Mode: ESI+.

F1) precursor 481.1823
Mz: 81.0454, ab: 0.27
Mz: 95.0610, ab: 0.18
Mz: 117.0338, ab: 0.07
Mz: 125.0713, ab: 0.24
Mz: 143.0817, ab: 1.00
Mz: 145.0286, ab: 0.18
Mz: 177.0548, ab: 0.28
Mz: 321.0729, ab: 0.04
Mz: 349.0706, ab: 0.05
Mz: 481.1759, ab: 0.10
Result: Small ions: 143.0817 C6H11N2O2+, 125.0713 C6H9N2O+, 95.0610 C5H7N2+. CE 27.5.

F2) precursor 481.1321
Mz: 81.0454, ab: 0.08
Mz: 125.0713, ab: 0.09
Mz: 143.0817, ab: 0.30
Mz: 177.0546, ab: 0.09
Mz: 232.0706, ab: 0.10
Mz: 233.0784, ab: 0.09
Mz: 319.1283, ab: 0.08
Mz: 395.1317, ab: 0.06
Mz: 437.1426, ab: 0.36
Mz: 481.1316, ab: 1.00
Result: Precursor loses CO2 to 437.1426, C3H2O3 to 395.1317. Small ions: 143.0817 C6H11N2O2+, 125.0713 C6H9N2O+. CE 27.5.

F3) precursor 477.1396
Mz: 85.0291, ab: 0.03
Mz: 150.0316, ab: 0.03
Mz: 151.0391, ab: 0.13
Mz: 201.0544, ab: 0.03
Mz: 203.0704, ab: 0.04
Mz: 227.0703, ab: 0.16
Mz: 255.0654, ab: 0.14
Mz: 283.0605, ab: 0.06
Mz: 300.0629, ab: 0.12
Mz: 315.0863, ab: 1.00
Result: Tentatively COc1ccc(-c2coc3cc(OC4OC(CO)C(O)C(O)C4O)c(OC)cc3c2=O)cc1O or a related isomer (C23H24O11, [M+H]+). Confidence 0.50. CE 27.5.
Assigned peaks: 151.0391 C8H7O3+ | 203.0704 C12H11O3+ | 227.0703 C14H11O3+ | 255.0654 C15H11O4+ | 283.0605 C16H11O5+ | 300.0629 C16H12O6+• | 315.0863 C17H15O6+

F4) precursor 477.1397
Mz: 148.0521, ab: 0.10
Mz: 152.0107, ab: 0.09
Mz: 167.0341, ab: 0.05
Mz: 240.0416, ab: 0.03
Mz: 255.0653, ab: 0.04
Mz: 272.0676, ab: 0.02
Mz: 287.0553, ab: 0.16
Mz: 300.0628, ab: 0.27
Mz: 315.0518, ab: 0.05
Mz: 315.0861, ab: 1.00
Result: Tentatively COc1ccc(-c2coc3cc(OC4OC(CO)C(O)C(O)C4O)c(OC)cc3c2=O)cc1O or a related isomer (C23H24O11, [M+H]+). Likely class: Isoflavonoids. Confidence 0.50. CE 27.5.
Assigned peaks: 148.0521 C9H8O2+• | 167.0341 C8H7O4+ | 287.0553 C15H11O6+ | 300.0628 C16H12O6+• | 315.0861 C17H15O6+

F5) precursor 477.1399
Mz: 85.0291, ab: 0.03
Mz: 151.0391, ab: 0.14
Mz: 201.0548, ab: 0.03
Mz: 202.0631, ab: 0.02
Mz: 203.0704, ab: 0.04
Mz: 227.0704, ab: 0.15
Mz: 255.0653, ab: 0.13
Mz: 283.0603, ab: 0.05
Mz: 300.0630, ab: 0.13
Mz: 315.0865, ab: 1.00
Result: Tentatively COc1ccc(-c2coc3cc(OC4OC(CO)C(O)C(O)C4O)c(OC)cc3c2=O)cc1O or a related isomer (C23H24O11, [M+H]+). Likely class: Isoflavonoids. Confidence 0.50. CE 27.5.
Assigned peaks: 151.0391 C8H7O3+ | 227.0704 C14H11O3+ | 255.0653 C15H11O4+ | 283.0603 C16H11O5+ | 300.0630 C16H12O6+• | 315.0865 C17H15O6+

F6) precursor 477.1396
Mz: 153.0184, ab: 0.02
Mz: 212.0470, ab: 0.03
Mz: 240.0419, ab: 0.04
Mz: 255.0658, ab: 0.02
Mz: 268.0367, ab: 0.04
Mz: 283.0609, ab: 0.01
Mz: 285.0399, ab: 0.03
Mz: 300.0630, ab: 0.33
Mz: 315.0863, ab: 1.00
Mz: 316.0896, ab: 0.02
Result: [M+H]+ of C23H24O11; probably cirsimarin, COc1cc2oc(-c3ccc(OC4OC(CO)C(O)C(O)C4O)cc3)cc(=O)c2c(O)c1OC or a near isomer. Likely class: Flavonoids. Confidence 0.78. CE 27.5.
Assigned peaks: 300.0630 C16H12O6+• | 315.0863 C17H15O6+

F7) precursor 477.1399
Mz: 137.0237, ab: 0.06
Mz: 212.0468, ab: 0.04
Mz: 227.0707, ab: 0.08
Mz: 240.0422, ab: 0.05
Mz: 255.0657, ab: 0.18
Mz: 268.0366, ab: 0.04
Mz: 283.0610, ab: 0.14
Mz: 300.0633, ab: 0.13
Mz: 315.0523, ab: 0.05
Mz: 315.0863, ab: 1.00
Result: Tentatively COc1ccc(-c2coc3cc(OC4OC(CO)C(O)C(O)C4O)c(OC)cc3c2=O)cc1O or a related isomer (C23H24O11, [M+H]+). Likely class: Isoflavonoids. Confidence 0.51. CE 27.5.
Assigned peaks: 137.0237 C7H5O3+ | 227.0707 C14H11O3+ | 255.0657 C15H11O4+ | 283.0610 C16H11O5+ | 300.0633 C16H12O6+• | 315.0863 C17H15O6+

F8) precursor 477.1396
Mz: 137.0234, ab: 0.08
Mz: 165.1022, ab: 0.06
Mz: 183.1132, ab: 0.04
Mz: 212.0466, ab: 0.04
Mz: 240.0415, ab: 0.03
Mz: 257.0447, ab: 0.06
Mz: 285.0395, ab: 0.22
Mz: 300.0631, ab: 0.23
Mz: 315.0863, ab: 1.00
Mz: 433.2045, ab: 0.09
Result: Tentatively COc1ccc(-c2coc3cc(OC4OC(CO)C(O)C(O)C4O)c(OC)cc3c2=O)cc1O or a related isomer (C23H24O11, [M+H]+). Confidence 0.50. CE 27.5.
Assigned peaks: 137.0234 C7H5O3+ | 257.0447 C14H9O5+ | 285.0395 C15H9O6+ | 300.0631 C16H12O6+• | 315.0863 C17H15O6+

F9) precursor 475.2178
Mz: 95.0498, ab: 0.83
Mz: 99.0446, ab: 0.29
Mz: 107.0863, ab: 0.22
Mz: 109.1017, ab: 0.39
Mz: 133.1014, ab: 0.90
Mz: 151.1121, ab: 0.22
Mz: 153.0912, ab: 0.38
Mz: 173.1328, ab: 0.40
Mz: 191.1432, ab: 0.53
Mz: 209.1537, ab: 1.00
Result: C22H35O11+; most likely C22H34O11 as [M+H]+. No structure assigned. Confidence 0.86. CE 27.5.
Assigned peaks: 95.0498 C6H7O+ | 99.0446 C5H7O2+ | 107.0863 C8H11+ | 109.1017 C8H13+ | 133.1014 C10H13+ | 151.1121 C10H15O+ | 153.0912 C9H13O2+ | 173.1328 C13H17+ | 191.1432 C13H19O+ | 209.1537 C13H21O2+

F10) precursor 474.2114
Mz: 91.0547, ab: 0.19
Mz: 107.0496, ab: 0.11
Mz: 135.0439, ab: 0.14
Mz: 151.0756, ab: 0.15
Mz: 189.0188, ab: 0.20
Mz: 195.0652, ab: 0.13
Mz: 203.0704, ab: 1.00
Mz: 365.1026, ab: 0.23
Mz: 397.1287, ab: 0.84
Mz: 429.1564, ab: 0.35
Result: Small ions: 151.0756 C9H11O2+, 107.0496 C7H7O+, 91.0547 C7H7+. Commonly read as 91.0547 (benzyl or tropylium), though other structures fit. CE 27.5.

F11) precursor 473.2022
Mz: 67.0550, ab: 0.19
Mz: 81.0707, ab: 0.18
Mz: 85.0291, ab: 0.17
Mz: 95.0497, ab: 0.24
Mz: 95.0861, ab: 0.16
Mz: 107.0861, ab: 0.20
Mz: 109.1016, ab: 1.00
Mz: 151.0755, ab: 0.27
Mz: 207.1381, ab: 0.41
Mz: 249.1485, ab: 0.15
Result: C22H33O11+; most likely C22H32O11 as [M+H]+. No structure assigned. Confidence 0.80. CE 27.5.
Assigned peaks: 67.0550 C5H7+ | 81.0707 C6H9+ | 85.0291 C4H5O2+ | 95.0497 C6H7O+ | 95.0861 C7H11+ | 107.0861 C8H11+ | 109.1016 C8H13+ | 151.0755 C9H11O2+ | 207.1381 C13H19O2+ | 249.1485 C15H21O3+

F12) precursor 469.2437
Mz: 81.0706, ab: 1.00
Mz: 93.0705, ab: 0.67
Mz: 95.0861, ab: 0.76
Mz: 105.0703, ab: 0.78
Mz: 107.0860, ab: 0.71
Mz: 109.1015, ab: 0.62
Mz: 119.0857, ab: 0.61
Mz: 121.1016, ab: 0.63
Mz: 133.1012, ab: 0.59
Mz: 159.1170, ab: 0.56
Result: C24H37O9+; most likely C24H36O9 as [M+H]+. No structure assigned. Confidence 0.81. CE 27.5.
Assigned peaks: 81.0706 C6H9+ | 93.0705 C7H9+ | 95.0861 C7H11+ | 105.0703 C8H9+ | 107.0860 C8H11+ | 109.1015 C8H13+ | 119.0857 C9H11+ | 121.1016 C9H13+ | 133.1012 C10H13+ | 159.1170 C12H15+

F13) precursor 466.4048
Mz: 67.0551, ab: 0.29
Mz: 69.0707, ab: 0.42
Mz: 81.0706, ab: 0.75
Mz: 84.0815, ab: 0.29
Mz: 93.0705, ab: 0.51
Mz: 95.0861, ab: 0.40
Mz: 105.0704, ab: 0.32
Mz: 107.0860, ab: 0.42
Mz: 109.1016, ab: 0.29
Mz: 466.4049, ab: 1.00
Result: Small ions: 109.1016 C8H13+, 107.0860 C8H11+, 105.0704 C8H9+, 95.0861 C7H11+. CE 27.5.

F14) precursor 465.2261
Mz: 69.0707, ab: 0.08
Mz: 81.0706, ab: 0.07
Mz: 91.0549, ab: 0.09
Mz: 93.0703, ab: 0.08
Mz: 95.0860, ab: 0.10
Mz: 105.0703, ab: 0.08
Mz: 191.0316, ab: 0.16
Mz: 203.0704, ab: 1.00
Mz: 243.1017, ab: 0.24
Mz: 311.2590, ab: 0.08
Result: Tentative formulas, best first: C21H38O9P+, score 0.56. If right, neutral C21H37O9P, [M+H]+. Assuming C21H38O9P+: fragment formulas: 311.2590 C19H35O3+, 243.1017 C15H15O3+, 203.0704 C12H11O3+, 191.0316 C3H12O7P+, 105.0703 C8H9+, 95.0860 C7H11+, 93.0703 C7H9+, 91.0549 C7H7+, 81.0706 C6H9+, 69.0707 C5H9+. CE 27.5.

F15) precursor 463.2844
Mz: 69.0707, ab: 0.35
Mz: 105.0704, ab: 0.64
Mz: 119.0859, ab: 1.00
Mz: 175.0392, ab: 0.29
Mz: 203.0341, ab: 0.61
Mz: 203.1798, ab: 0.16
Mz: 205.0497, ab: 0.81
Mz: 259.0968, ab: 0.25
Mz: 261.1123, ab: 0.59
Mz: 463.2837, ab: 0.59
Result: Ion formula probably C30H39O4+. Confidence 0.63. CE 27.5.
Assigned peaks: 69.0707 C5H9+ | 105.0704 C8H9+ | 119.0859 C9H11+ | 175.0392 C10H7O3+ | 203.0341 C11H7O4+ | 203.1798 C15H23+ | 205.0497 C11H9O4+ | 259.0968 C15H15O4+ | 261.1123 C15H17O4+ | 463.2837 C30H39O4+ (precursor)

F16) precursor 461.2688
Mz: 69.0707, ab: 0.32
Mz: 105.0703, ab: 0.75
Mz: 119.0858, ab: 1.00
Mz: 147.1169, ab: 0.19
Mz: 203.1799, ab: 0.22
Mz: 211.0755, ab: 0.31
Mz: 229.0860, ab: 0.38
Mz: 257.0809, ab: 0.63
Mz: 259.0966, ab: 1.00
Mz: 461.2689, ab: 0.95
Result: Ion formula probably C30H37O4+. Confidence 0.63. CE 27.5.
Assigned peaks: 69.0707 C5H9+ | 105.0703 C8H9+ | 119.0858 C9H11+ | 147.1169 C11H15+ | 203.1799 C15H23+ | 211.0755 C14H11O2+ | 229.0860 C14H13O3+ | 257.0809 C15H13O4+ | 259.0966 C15H15O4+ | 461.2689 C30H37O4+ (precursor)

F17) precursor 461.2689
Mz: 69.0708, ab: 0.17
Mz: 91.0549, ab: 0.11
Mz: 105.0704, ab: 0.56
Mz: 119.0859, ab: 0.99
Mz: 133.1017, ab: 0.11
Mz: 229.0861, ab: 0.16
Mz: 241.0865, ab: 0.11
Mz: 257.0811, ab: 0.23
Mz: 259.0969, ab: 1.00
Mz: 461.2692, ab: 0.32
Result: Ion formula probably C30H37O4+. Confidence 0.63. CE 27.5.
Assigned peaks: 69.0708 C5H9+ | 91.0549 C7H7+ | 105.0704 C8H9+ | 119.0859 C9H11+ | 133.1017 C10H13+ | 229.0861 C14H13O3+ | 241.0865 C15H13O3+ | 257.0811 C15H13O4+ | 259.0969 C15H15O4+ | 461.2692 C30H37O4+ (precursor)

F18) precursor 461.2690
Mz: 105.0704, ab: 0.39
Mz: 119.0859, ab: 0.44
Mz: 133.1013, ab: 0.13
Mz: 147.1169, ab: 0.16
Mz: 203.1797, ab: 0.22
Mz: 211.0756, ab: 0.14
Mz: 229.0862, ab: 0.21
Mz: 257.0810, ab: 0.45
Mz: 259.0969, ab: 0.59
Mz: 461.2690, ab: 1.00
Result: Ion formula probably C30H37O4+. Confidence 0.63. CE 27.5.
Assigned peaks: 105.0704 C8H9+ | 119.0859 C9H11+ | 133.1013 C10H13+ | 147.1169 C11H15+ | 203.1797 C15H23+ | 211.0756 C14H11O2+ | 229.0862 C14H13O3+ | 257.0810 C15H13O4+ | 259.0969 C15H15O4+ | 461.2690 C30H37O4+ (precursor)

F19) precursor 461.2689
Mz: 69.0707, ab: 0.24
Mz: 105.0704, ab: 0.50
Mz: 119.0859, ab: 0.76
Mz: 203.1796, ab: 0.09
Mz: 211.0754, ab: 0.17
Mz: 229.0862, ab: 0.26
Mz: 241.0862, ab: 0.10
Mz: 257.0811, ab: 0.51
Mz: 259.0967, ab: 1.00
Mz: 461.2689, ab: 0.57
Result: Ion formula probably C30H37O4+. Confidence 0.63. CE 27.5.
Assigned peaks: 69.0707 C5H9+ | 105.0704 C8H9+ | 119.0859 C9H11+ | 203.1796 C15H23+ | 211.0754 C14H11O2+ | 229.0862 C14H13O3+ | 241.0862 C15H13O3+ | 257.0811 C15H13O4+ | 259.0967 C15H15O4+ | 461.2689 C30H37O4+ (precursor)

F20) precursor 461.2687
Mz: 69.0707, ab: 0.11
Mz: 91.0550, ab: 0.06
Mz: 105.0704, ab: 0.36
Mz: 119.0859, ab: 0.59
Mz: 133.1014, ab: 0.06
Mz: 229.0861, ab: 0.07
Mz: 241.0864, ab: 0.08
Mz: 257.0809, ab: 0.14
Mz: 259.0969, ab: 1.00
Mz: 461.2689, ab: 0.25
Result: Ion formula probably C30H37O4+. Confidence 0.63. CE 27.5.
Assigned peaks: 69.0707 C5H9+ | 91.0550 C7H7+ | 105.0704 C8H9+ | 119.0859 C9H11+ | 133.1014 C10H13+ | 229.0861 C14H13O3+ | 241.0864 C15H13O3+ | 257.0809 C15H13O4+ | 259.0969 C15H15O4+ | 461.2689 C30H37O4+ (precursor)

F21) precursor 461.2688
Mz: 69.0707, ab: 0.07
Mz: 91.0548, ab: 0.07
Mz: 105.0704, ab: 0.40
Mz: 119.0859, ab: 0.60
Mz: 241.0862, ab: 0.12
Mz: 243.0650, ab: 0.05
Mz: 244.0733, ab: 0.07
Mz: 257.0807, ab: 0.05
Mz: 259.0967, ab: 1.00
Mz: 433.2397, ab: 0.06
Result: Ion formula probably C30H37O4+. Confidence 0.63. CE 27.5.
Assigned peaks: 69.0707 C5H9+ | 91.0548 C7H7+ | 105.0704 C8H9+ | 119.0859 C9H11+ | 241.0862 C15H13O3+ | 243.0650 C14H11O4+ | 257.0807 C15H13O4+ | 259.0967 C15H15O4+

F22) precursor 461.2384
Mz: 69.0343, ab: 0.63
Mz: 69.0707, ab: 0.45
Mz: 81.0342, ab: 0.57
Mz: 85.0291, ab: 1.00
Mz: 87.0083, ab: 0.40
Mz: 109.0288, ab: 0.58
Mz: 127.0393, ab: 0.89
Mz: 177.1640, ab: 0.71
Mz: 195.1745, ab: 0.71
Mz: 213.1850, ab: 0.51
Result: C22H37O10+; most likely C22H36O10 as [M+H]+. No structure assigned. Confidence 0.86. CE 27.5.
Assigned peaks: 69.0343 C4H5O+ | 69.0707 C5H9+ | 81.0342 C5H5O+ | 85.0291 C4H5O2+ | 87.0083 C3H3O3+ | 109.0288 C6H5O2+ | 127.0393 C6H7O3+ | 177.1640 C13H21+ | 195.1745 C13H23O+ | 213.1850 C13H25O2+

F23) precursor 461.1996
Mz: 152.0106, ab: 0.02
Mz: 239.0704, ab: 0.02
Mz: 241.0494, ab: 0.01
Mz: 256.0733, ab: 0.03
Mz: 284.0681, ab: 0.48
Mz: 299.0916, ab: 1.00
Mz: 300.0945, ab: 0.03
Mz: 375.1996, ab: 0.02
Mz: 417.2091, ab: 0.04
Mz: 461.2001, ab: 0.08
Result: Tentative formulas, best first: C25H33O6S+, score 0.50. CE 27.5.

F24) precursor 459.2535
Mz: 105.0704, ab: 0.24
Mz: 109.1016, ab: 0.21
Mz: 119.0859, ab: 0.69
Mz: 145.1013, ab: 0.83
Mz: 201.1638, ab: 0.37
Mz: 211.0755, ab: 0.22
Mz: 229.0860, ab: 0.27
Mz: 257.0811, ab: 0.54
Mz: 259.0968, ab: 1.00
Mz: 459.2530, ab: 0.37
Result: Tentative formulas, best first: C30H35O4+, score 0.79. Assuming C30H35O4+: main product ions: 259.0968 C15H15O4+, 257.0811 C15H13O4+, 229.0860 C14H13O3+, 211.0755 C14H11O2+, 201.1638 C15H21+, 145.1013 C11H13+, 119.0859 C9H11+, 109.1016 C8H13+, 105.0704 C8H9+. CE 27.5.

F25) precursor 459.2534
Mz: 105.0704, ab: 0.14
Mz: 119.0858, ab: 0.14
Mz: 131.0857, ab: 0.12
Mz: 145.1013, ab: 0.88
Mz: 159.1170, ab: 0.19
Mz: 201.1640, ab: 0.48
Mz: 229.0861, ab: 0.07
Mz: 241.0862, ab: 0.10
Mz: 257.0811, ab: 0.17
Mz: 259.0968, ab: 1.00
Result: Tentative formulas, best first: C30H35O4+, score 0.85. Assuming C30H35O4+: assigned ions: 259.0968 C15H15O4+, 257.0811 C15H13O4+, 241.0862 C15H13O3+, 229.0861 C14H13O3+, 201.1640 C15H21+, 159.1170 C12H15+, 145.1013 C11H13+, 131.0857 C10H11+, 119.0858 C9H11+, 105.0704 C8H9+. CE 27.5.

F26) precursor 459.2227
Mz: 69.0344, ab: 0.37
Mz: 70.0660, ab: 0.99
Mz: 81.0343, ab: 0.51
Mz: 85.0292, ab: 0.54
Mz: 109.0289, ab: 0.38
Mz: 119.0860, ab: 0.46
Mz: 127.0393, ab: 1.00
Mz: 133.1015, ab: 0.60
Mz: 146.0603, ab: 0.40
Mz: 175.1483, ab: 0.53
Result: Small ions: 133.1015 C10H13+, 127.0393 C6H7O3+, 119.0860 C9H11+, 109.0289 C6H5O2+. CE 27.5.

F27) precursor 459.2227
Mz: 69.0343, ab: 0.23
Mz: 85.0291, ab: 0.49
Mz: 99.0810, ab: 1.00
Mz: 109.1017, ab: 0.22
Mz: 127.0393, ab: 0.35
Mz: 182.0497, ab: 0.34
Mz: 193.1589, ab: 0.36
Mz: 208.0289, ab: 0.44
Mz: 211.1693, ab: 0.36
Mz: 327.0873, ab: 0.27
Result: C22H35O10+; most likely C22H34O10 as [M+H]+. No structure assigned. Confidence 0.82. CE 27.5.
Assigned peaks: 69.0343 C4H5O+ | 85.0291 C4H5O2+ | 99.0810 C6H11O+ | 109.1017 C8H13+ | 127.0393 C6H7O3+ | 193.1589 C13H21O+ | 211.1693 C13H23O2+

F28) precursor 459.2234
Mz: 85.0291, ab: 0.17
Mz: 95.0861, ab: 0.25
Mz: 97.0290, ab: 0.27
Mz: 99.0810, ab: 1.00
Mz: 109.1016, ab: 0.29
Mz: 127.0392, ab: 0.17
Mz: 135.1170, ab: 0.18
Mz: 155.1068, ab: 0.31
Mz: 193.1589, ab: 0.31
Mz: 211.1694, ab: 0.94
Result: C22H35O10+; most likely C22H34O10 as [M+H]+. No structure assigned. Confidence 0.84. CE 27.5.
Assigned peaks: 85.0291 C4H5O2+ | 95.0861 C7H11+ | 97.0290 C5H5O2+ | 99.0810 C6H11O+ | 109.1016 C8H13+ | 127.0392 C6H7O3+ | 135.1170 C10H15+ | 155.1068 C9H15O2+ | 193.1589 C13H21O+ | 211.1694 C13H23O2+

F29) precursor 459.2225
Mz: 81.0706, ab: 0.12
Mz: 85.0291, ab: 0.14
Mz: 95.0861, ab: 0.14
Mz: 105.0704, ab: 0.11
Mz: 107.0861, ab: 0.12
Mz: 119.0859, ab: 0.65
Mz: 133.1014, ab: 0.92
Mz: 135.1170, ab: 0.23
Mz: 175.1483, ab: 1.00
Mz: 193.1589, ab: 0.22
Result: C22H35O10+; most likely C22H34O10 as [M+H]+. No structure assigned. Confidence 0.81. CE 27.5.
Assigned peaks: 81.0706 C6H9+ | 85.0291 C4H5O2+ | 95.0861 C7H11+ | 105.0704 C8H9+ | 107.0861 C8H11+ | 119.0859 C9H11+ | 133.1014 C10H13+ | 135.1170 C10H15+ | 175.1483 C13H19+ | 193.1589 C13H21O+

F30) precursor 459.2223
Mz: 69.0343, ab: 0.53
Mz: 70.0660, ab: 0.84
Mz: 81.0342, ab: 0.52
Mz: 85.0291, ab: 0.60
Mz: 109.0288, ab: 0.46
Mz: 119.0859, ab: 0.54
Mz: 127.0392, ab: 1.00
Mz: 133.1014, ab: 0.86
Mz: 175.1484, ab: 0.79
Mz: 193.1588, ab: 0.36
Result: Small ions: 133.1014 C10H13+, 127.0392 C6H7O3+, 119.0859 C9H11+, 109.0288 C6H5O2+. CE 27.5.

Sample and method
Organism listed for the study: Amorpha fruticosa
Mass spectrometer: Q Exactive
Title: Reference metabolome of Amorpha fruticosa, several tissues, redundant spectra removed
